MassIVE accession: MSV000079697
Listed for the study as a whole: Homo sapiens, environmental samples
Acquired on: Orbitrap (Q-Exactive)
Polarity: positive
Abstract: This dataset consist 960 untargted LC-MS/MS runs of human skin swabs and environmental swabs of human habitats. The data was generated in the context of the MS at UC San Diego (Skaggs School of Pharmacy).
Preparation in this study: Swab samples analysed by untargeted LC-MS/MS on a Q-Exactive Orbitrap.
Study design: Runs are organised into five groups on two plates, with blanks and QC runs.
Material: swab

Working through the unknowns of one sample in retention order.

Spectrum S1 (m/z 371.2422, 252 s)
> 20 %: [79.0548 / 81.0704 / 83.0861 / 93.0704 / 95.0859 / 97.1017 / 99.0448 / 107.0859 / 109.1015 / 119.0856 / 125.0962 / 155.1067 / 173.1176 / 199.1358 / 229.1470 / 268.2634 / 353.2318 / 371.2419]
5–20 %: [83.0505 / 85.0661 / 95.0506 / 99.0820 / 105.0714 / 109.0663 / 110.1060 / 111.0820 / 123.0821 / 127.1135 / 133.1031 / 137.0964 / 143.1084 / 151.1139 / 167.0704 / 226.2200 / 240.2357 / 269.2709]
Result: Ion formula probably C20H35O6+. A better scan would help confirm this. Confidence 0.82.
Fragment ions: 79.0548 C6H7+; 81.0704 C6H9+; 83.0861 C6H11+; 93.0704 C7H9+; 95.0859 C7H11+; 97.1017 C7H13+; 99.0448 C5H7O2+; 107.0859 C8H11+; 109.1015 C8H13+; 119.0856 C9H11+; 125.0962 C8H13O+; 137.0964 C9H13O+; 155.1067 C9H15O2+; 167.0704 C9H11O3+; 173.1176 C9H17O3+; 353.2318 C20H33O5+ loss of H2O; 371.2419 C20H35O6+ (precursor)

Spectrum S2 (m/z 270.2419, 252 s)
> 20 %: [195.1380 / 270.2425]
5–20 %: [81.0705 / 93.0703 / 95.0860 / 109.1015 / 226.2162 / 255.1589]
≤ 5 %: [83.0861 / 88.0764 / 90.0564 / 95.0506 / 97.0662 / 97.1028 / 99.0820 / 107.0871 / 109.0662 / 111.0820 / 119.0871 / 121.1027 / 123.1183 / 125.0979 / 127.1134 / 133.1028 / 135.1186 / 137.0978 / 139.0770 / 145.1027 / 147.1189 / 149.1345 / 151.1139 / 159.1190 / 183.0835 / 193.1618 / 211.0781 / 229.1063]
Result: Ion formula probably C16H32NO2+.

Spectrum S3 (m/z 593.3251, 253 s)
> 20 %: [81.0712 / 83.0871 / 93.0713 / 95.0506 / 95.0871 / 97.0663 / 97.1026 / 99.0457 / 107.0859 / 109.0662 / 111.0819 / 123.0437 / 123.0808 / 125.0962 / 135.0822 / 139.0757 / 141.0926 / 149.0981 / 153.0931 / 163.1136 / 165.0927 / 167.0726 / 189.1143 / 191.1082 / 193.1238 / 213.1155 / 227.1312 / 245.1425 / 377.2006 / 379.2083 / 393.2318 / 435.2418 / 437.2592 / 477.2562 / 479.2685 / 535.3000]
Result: By mass alone: 125.0962 C8H13O+, 123.0808 C8H11O+, 107.0859 C8H11+.
